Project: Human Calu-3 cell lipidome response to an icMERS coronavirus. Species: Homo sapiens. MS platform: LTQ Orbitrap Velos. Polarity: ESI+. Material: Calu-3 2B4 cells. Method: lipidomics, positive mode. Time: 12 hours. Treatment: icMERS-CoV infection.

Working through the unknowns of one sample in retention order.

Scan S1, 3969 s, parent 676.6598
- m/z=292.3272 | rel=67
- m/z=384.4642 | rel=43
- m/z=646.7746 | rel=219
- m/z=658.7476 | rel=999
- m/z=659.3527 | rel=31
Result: Ion formula C44H86NO3+; adduct and structure open. This scan alone may not settle the call. Some main peaks are unassigned, so the spectrum may be mixed.

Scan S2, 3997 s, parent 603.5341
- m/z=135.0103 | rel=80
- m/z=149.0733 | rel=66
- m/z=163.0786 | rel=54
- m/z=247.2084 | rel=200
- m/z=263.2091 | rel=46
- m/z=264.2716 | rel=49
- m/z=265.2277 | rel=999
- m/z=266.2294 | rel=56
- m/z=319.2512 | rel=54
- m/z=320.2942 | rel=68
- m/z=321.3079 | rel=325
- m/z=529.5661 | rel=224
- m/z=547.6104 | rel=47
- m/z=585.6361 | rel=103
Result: Tentative composition C39H71O4+.

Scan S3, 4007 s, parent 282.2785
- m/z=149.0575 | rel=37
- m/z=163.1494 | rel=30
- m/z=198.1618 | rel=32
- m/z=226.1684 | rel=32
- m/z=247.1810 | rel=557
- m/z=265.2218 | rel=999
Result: Tentative composition C18H36NO+. Some main peaks are unassigned, so the spectrum may be mixed.

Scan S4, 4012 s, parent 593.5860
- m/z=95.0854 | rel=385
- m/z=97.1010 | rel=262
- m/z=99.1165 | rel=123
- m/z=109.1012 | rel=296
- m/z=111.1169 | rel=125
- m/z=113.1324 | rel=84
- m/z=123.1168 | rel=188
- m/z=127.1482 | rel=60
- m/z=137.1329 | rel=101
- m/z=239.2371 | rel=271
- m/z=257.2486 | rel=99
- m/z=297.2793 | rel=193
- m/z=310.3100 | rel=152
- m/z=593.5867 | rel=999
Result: Tentative composition C39H77O3+. This scan alone may not settle the call.

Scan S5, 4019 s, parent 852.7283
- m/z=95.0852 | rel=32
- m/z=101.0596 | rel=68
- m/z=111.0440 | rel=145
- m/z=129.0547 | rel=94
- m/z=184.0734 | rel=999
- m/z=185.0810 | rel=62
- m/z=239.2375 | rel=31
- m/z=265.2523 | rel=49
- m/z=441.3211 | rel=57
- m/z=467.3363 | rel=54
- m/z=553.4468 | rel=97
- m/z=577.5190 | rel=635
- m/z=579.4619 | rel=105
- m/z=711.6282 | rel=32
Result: Low-mass fragments fit 129.0547 C6H9O3+, 111.0440 C6H7O2+, 101.0596 C5H9O2+. Formula: undetermined. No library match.

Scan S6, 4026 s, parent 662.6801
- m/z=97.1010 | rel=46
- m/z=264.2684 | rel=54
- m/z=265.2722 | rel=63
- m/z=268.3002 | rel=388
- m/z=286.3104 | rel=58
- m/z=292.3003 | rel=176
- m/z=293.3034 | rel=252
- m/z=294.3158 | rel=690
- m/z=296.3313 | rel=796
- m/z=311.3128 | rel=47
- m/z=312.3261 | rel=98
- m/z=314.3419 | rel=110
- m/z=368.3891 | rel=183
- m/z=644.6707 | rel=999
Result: Losses from the precursor: H2O to 644.6707. Tentative composition C44H88NO2+. This scan alone may not settle the call.

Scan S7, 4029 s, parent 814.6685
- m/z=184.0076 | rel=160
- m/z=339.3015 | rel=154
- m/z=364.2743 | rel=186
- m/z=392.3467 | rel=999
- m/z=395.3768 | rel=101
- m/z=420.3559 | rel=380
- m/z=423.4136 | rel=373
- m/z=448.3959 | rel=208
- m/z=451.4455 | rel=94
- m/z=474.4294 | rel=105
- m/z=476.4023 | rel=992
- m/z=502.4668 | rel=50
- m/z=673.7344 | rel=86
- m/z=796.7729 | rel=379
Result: Ion formula C47H93NO7P+; adduct and structure open. This scan alone may not settle the call.

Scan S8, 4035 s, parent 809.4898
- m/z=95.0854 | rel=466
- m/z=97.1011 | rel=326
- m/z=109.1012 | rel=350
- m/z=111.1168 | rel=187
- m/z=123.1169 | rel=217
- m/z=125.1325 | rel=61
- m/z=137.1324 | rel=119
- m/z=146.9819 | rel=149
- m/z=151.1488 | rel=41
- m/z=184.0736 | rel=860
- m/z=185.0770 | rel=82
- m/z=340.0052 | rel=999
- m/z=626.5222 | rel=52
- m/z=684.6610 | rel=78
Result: Low-mass fragments fit 123.1169 C9H15+, 111.1168 C8H15+, 109.1012 C8H13+, 97.1011 C7H13+, 95.0854 C7H11+. Formula: undetermined. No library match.

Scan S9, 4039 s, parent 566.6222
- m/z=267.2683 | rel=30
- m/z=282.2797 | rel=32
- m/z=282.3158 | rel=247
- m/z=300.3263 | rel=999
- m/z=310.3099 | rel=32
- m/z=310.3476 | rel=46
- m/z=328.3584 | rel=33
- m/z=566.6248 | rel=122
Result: Tentative composition C38H80NO+. This scan alone may not settle the call.

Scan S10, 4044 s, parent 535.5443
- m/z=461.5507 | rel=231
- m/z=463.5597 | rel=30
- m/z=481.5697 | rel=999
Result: Reads as inorganic or metal-containing ion. This scan alone may not settle the call.

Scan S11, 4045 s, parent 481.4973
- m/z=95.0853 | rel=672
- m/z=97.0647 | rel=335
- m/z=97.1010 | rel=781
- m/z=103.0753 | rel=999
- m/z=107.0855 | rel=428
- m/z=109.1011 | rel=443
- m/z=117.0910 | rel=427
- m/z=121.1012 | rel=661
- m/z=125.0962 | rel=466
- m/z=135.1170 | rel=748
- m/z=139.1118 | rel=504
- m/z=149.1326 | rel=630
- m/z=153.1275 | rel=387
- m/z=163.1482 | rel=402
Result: Tentative composition C32H65O2+.

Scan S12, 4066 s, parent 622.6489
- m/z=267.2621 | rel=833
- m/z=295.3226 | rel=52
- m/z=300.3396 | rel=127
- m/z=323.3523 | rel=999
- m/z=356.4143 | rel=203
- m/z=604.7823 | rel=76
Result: Tentative composition C41H84NO2+. This scan alone may not settle the call.

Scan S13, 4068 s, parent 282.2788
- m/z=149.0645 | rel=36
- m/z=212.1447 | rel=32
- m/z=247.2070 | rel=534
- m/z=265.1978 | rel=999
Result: Ion formula C18H36NO+; adduct and structure open. This scan alone may not settle the call. Some main peaks are unassigned, so the spectrum may be mixed.

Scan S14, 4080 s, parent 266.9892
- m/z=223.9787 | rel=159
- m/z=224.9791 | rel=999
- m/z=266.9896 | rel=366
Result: Reads as inorganic or metal-containing ion.

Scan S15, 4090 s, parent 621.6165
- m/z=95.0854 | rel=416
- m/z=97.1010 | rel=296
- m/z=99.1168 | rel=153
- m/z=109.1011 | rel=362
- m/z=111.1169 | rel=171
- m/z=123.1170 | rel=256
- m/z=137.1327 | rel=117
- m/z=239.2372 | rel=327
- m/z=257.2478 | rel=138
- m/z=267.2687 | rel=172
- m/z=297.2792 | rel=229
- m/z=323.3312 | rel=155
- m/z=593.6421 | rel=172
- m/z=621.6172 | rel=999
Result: Low-mass fragments fit 123.1170 C9H15+, 111.1169 C8H15+, 109.1011 C8H13+, 97.1010 C7H13+, 95.0854 C7H11+. Formula candidates: C41H81O3+, score 0.78. If right, neutral C41H80O3, [M+H]+. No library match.
